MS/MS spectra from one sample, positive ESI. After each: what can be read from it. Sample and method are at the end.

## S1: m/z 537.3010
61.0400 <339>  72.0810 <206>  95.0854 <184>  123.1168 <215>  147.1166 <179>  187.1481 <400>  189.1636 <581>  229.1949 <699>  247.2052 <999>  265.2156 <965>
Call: Ranked ion formulas (unconfirmed): C24H45N2O11+, score 0.58. If C24H45N2O11+: fragments: 265.2156 C17H29O2+, 247.2052 C17H27O+, 229.1949 C17H25+, 189.1636 C14H21+, 187.1481 C14H19+, 147.1166 C11H15+, 123.1168 C9H15+, 95.0854 C7H11+, 72.0810 C4H10N+. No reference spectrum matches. Eluted at 169 s.

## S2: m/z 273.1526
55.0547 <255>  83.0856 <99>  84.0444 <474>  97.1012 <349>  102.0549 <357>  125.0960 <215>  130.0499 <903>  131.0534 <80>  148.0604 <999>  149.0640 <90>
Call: Fragments with one fitting formula: 148.0604 C5H10NO4+, 125.0960 C8H13O+, 102.0549 C4H8NO2+, 97.1012 C7H13+, 83.0856 C6H11+, 55.0547 C4H7+. No confident formula. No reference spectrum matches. Eluted at 210 s.

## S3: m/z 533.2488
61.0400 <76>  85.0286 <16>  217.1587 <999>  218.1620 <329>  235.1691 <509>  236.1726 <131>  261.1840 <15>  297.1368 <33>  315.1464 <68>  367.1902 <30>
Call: Ranked ion formulas (unconfirmed): C27H37N2O9+, score 0.60. If C27H37N2O9+: main product ions: 235.1691 C15H23O2+, 217.1587 C15H21O+. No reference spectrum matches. Eluted at 201 s.

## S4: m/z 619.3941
72.0375 <53>  85.0286 <599>(C4H5O2+)  121.1013 <96>(C9H13+)  216.1234 <116>(C10H18NO4+)  283.7116 <58>  310.2005 <999>(C17H28NO4+)  331.2269 <117>(C21H31O3+)  443.2872 <185>(C23H41NO7+•)  463.9818 <70>  543.3792 <58>(C32H51N2O5+ (C2H4O3 lost))
Call: Tentative composition C34H55N2O8+. (p = 0.79). Eluted at 221 s.

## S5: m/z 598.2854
60.0448 <222>(C2H6NO+)  72.0445 <170>(C3H6NO+)  85.0282 <98>(C4H5O2+)  88.0393 <999>(C3H6NO2+)  118.0497 <454>(C4H8NO3+)  149.1321 <113>(C11H17+)  317.2110 <178>(C20H29O3+)  329.2105 <393>(C21H29O3+)  404.2413 <381>  422.2544 <355>(C23H36NO6+ (C6H8O6 lost))
Call: Tentative composition C29H44NO12+. (p = 0.83). Eluted at 200 s.

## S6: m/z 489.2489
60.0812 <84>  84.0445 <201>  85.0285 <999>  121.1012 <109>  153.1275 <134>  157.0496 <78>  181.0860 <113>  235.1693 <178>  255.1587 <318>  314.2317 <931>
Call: Fragments with one fitting formula: 157.0496 C7H9O4+, 153.1275 C10H17O+, 121.1012 C9H13+, 85.0285 C4H5O2+, 84.0445 C4H6NO+, 60.0812 C3H10N+. Often a marker: 85.0285 (the acylcarnitine marker), 84.0445 (glutamate or glutamine fragment); isomers are possible. Ranked ion formulas (unconfirmed): C28H33N4O4+, score 0.22. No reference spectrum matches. Eluted at 227 s.

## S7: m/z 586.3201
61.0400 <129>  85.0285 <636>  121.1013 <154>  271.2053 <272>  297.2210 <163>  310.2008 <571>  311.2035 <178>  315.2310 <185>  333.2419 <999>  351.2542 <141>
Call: Fragments with one fitting formula: 121.1013 C9H13+, 85.0285 C4H5O2+. No confident formula. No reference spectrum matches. Eluted at 231 s.

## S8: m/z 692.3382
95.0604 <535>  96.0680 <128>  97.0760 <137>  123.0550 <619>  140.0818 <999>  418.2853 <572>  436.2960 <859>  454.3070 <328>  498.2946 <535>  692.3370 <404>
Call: Fragments with one fitting formula: 140.0818 C6H10N3O+, 123.0550 C6H7N2O+, 97.0760 C5H9N2+, 95.0604 C5H7N2+. No confident formula. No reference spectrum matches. Eluted at 181 s.

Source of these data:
Organism or sample type: Homo sapiens
Instrument: Q Exactive
Study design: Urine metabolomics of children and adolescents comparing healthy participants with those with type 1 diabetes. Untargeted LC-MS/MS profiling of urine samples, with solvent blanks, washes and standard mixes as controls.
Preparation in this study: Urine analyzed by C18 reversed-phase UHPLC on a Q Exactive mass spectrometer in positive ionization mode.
Clinical group: healthy
Method: C18 RP-UHPLC positive mode, Q Exactive
Material: urine
Dataset: SEED Grants - - Urine
